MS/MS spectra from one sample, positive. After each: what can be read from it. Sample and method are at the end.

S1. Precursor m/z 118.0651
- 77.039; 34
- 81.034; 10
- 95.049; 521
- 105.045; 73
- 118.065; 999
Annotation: Best ion formula, uncertain: C8H8N+. Elutes at 1.4 min.

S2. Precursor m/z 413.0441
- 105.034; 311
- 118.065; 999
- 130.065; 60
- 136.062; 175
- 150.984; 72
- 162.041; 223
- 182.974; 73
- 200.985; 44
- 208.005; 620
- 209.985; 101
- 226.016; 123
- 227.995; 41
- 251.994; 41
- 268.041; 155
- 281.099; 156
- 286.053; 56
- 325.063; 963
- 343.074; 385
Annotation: Likely iron adduct ion: FeC18H17N2O6+. Elutes at 1.5 min.

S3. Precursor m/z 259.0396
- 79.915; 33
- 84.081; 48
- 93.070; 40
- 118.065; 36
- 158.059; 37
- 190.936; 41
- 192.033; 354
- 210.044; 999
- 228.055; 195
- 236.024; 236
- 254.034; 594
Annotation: Reads as metal adduct ion. Elutes at 1.6 min.

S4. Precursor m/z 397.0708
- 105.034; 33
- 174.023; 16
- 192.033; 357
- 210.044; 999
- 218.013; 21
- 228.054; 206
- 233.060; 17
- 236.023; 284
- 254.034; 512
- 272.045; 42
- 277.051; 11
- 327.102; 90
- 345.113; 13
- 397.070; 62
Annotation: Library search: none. Formula candidates: C16H17N2O8S+ (86% of fragment height). Elutes at 1.6 min.

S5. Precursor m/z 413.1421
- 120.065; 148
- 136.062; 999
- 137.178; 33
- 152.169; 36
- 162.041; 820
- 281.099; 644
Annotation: [M+H]+ of C15H20N6O8, probably N6-Threonylcarbamoyladenosine, CC(O)C(NC(=O)Nc1ncnc2c1ncn2C1OC(CO)C(O)C1O)C(=O)O. Likely class: Purine nucleosides. Elutes at 1.9 min.
Chance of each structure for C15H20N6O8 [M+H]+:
- N6-Threonylcarbamoyladenosine, CC(O)C(NC(=O)Nc1ncnc2c1ncn2C1OC(CO)C(O)C1O)C(=O)O 76%
- something else 24%
Peak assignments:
- 120.065 C4H10NO3+ (*NC(C(=O)O)C(C)O)
- 136.062 C5H6N5+ protonated adenine
- 162.041 C6H4N5O+
- 281.099 C10H13N6O4+ (*n1cnc2c(NC(=O)NC(C(=O)O)C(C)O)ncnc21)

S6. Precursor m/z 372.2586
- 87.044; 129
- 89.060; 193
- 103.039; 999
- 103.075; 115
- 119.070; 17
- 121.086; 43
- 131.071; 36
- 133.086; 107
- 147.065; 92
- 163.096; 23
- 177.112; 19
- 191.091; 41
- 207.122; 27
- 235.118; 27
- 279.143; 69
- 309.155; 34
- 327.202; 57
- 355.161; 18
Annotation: C16H38NO8+; most likely C16H34O8 as [M+NH4]+. No structure assigned. Elutes at 2.1 min.
Chance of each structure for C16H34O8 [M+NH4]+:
- CCOCCOCCOCCOCCOCCOCCOCCO 13%
- something else 87%
Peak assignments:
- 87.044 C4H7O2+
- 89.060 C4H9O2+
- 103.039 C4H7O3+
- 103.075 C5H11O2+
- 121.086 C5H13O3+
- 133.086 C6H13O3+
- 147.065 C6H11O4+
- 191.091 C8H15O5+
- 327.202 C14H31O8+

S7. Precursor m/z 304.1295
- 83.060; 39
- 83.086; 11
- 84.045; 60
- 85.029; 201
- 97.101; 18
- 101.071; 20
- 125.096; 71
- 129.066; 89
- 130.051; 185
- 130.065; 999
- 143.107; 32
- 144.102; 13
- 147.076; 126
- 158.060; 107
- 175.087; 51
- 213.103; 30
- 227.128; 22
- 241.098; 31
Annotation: [M+H]+ of C15H17N3O4, probably indol-3-ylacetylglutamine, NC(=O)CCC(NC(=O)Cc1c[nH]c2ccccc12)C(=O)O. Likely class: Carboxylic acids and derivatives. Elutes at 2.3 min.
Chance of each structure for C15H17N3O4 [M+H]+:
- indol-3-ylacetylglutamine, NC(=O)CCC(NC(=O)Cc1c[nH]c2ccccc12)C(=O)O 71%
- something else 29%
Peak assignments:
- 84.045 C4H6NO+
- 85.029 C4H5O2+
- 125.096 C8H13O+
- 129.066 C5H9N2O2+
- 130.051 C5H8NO3+ (*C(CCC(N)=O)C(=O)O)
- 130.065 C9H8N+ indolylmethyl (quinolinium)
- 147.076 C5H11N2O3+ (*NC(CCC(N)=O)C(=O)O)
- 158.060 C10H8NO+ (*C(=O)Cc1c[nH]c2ccccc12)
- 175.087 C10H11N2O+ (*NC(=O)Cc1c[nH]c2ccccc12)

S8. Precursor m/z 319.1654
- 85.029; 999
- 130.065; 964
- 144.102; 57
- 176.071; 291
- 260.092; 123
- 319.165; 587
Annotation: C17H23N2O4+; most likely C17H22N2O4 as [M+H]+. No structure assigned. Elutes at 2.6 min.
Chance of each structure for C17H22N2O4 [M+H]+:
- C[N+](C)(C)CC(CC(=O)[O-])OC(=O)Cc1c[nH]c2ccccc12 48%
- something else 52%
Peak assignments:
- 85.029 C4H5O2+
- 130.065 C9H8N+
- 144.102 C7H14NO2+
- 176.071 C10H10NO2+
- 260.092 C14H14NO4+
- 319.165 precursor

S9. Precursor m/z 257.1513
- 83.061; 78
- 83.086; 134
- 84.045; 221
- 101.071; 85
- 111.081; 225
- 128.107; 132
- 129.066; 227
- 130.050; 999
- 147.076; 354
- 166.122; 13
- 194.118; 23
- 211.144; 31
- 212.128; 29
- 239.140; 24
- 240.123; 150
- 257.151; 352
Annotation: C12H21N2O4+; most likely C12H20N2O4 as [M+H]+. No structure assigned. Likely class: Carboxylic acids and derivatives. Elutes at 2.6 min.
Chance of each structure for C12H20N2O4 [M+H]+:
- N(2)-[(2E)-3-methylhex-2-enoyl]-glutamine, CCCC(C)=CC(=O)NC(CCC(N)=O)C(=O)O 17%
- 5-amino-2-(hept-2-enoylamino)-5-oxopentanoic acid, CCCCC=CC(=O)NC(CCC(N)=O)C(=O)O (in silico) 6%
- something else 77%
Peak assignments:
- 83.061 C4H7N2+
- 83.086 C6H11+
- 84.045 C4H6NO+
- 101.071 C4H9N2O+
- 111.081 C7H11O+
- 128.107 C7H14NO+
- 129.066 C5H9N2O2+
- 130.050 C5H8NO3+
- 147.076 C5H11N2O3+
- 240.123 C12H18NO4+
- 257.151 precursor

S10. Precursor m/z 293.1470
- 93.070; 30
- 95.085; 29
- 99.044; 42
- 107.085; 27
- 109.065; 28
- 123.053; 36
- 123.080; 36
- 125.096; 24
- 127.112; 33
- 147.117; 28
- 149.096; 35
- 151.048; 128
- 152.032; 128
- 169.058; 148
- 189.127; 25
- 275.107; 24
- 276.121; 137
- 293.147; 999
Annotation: C13H22N2NaO4+; most likely C13H22N2O4 as [M+Na]+. No structure assigned. Likely class: Carboxylic acids and derivatives. This ion alone may not settle the call. Elutes at 3.1 min.
Peak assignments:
- 93.070 C7H9+
- 95.085 C7H11+
- 99.044 C5H7O2+
- 107.085 C8H11+
- 109.065 C7H9O+
- 123.053 C4H8N2NaO+
- 123.080 C8H11O+
- 125.096 C8H13O+
- 127.112 C8H15O+
- 147.117 C11H15+
- 149.096 C10H13O+
- 151.048 C5H8N2NaO2+
- 152.032 C5H7NNaO3+
- 169.058 C5H10N2NaO3+
- 276.121 C13H19NNaO4+
- 293.147 precursor

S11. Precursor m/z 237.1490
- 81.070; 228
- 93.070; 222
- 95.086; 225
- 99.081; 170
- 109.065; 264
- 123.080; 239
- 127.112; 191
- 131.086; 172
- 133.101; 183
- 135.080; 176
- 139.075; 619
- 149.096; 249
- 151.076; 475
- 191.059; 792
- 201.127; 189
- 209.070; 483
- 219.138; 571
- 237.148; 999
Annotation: C14H21O3+; most likely C14H20O3 as [M+H]+. No structure assigned. Elutes at 3.4 min.
Chance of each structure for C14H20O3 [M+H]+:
- CC(=O)C=C(C)C12OOC(C=C1C)CC2(C)C 10%
- something else 90%
Peak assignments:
- 81.070 C6H9+
- 93.070 C7H9+
- 95.086 C7H11+
- 99.081 C6H11O+
- 109.065 C7H9O+
- 123.080 C8H11O+
- 127.112 C8H15O+
- 131.086 C10H11+
- 133.101 C10H13+
- 135.080 C9H11O+
- 139.075 C8H11O2+
- 149.096 C10H13O+
- 151.076 C9H11O2+
- 201.127 C14H17O+
- 219.138 C14H19O2+
- 237.148 precursor

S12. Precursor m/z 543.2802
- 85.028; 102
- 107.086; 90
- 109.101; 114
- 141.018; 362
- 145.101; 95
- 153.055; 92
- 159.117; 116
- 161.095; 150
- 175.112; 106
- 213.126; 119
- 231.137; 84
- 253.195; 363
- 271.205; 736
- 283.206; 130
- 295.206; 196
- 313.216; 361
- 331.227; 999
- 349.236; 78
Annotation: C27H43O11+; most likely C27H42O11 as [M+H]+. No structure assigned. Likely class: Steroids and steroid derivatives. Elutes at 3.5 min.
Chance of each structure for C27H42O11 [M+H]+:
- CC12CCC(OC3OC(C(=O)O)C(O)C(O)C3O)CC1CCC1C2C(=O)CC2(C)C1CCC2(O)C(O)CO 16%
- Cortolone-3-glucuronide, CC12CC(OC3OC(C(=O)O)C(O)C(O)C3O)CCC1CCC1C2C(=O)CC2(C)C1CCC2(O)C(O)CO 7%
- CC12CCC(O)CC1CCC1C2C(O)CC2(C)C1CCC2(O)C(=O)COC1OC(C(=O)O)C(O)C(O)C1O 4%
- something else 73%
Peak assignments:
- 85.028 C4H5O2+
- 107.086 C8H11+
- 109.101 C8H13+
- 141.018 C6H5O4+
- 145.101 C11H13+
- 153.055 C8H9O3+
- 159.117 C12H15+
- 161.095 C11H13O+
- 175.112 C12H15O+
- 213.126 C15H17O+
- 231.137 C15H19O2+
- 253.195 C19H25+
- 271.205 C19H27O+
- 283.206 C20H27O+
- 295.206 C21H27O+
- 313.216 C21H29O2+
- 331.227 C21H31O3+
- 349.236 C21H33O4+

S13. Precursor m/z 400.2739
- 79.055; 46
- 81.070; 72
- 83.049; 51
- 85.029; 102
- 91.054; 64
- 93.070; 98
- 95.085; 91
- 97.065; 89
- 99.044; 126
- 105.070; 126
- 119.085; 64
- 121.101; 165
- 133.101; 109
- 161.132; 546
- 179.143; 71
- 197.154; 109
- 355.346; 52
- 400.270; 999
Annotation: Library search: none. Formula: undetermined. Small ions: 161.132 C12H17+, 133.101 C10H13+, 121.101 C9H13+, 119.085 C9H11+, 105.070 C8H9+, 99.044 C5H7O2+, 97.065 C6H9O+, 95.085 C7H11+, 93.070 C7H9+, 91.054 C7H7+, 85.029 C4H5O2+, 83.049 C5H7O+, 81.070 C6H9+, 79.055 C6H7+. Elutes at 3.5 min.

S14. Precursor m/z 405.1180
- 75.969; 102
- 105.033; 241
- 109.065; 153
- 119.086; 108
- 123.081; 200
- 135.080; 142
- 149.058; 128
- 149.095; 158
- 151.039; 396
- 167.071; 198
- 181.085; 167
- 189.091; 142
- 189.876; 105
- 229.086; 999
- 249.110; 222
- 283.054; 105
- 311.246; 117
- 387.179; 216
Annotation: C20H21O9+; most likely C20H20O9 as [M+H]+. No structure assigned. Elutes at 3.5 min.
Chance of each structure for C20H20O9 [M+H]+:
- Resveratrol-3-O-glucuronide, O=C(O)C1OC(Oc2cc(O)cc(C=Cc3ccc(O)cc3)c2)C(O)C(O)C1O 17%
- Resveratrol 4'-O-glucuronide, O=C(O)C1OC(Oc2ccc(C=Cc3cc(O)cc(O)c3)cc2)C(O)C(O)C1O 8%
- something else 75%
Peak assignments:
- 105.033 C7H5O+
- 109.065 C7H9O+
- 119.086 C9H11+
- 123.081 C8H11O+
- 135.080 C9H11O+
- 151.039 C8H7O3+
- 167.071 C9H11O3+
- 181.085 C10H13O3+
- 189.091 C12H13O2+
- 229.086 C14H13O3+

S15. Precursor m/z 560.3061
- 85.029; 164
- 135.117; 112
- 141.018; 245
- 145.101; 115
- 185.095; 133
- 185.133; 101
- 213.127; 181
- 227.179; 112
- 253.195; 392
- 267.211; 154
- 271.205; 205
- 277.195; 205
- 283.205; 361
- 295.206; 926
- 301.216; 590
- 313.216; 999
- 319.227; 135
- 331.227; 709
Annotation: C27H46NO11+; most likely C27H42O11 as [M+NH4]+. No structure assigned. Likely class: Steroids and steroid derivatives. Elutes at 3.6 min.
Chance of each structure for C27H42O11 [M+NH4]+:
- CC12CCC(OC3OC(C(=O)O)C(O)C(O)C3O)CC1CCC1C2C(O)CC2(C)C1CCC2(O)C(=O)CO 12%
- Cortolone-3-glucuronide, CC12CC(OC3OC(C(=O)O)C(O)C(O)C3O)CCC1CCC1C2C(=O)CC2(C)C1CCC2(O)C(O)CO 9%
- something else 79%
Peak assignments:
- 85.029 C4H5O2+
- 135.117 C10H15+
- 141.018 C6H5O4+
- 145.101 C11H13+
- 185.095 C13H13O+
- 185.133 C14H17+
- 213.127 C15H17O+
- 227.179 C17H23+
- 253.195 C19H25+
- 267.211 C20H27+
- 271.205 C19H27O+
- 277.195 C21H25+
- 283.205 C20H27O+
- 295.206 C21H27O+
- 301.216 C20H29O2+
- 319.227 C20H31O3+
- 331.227 C21H31O3+

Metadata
Species named by the depositors: Homo sapiens
Mass spectrometer: Q Exactive
This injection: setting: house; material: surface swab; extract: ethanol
Title: Homechem LCMS data
Keywords: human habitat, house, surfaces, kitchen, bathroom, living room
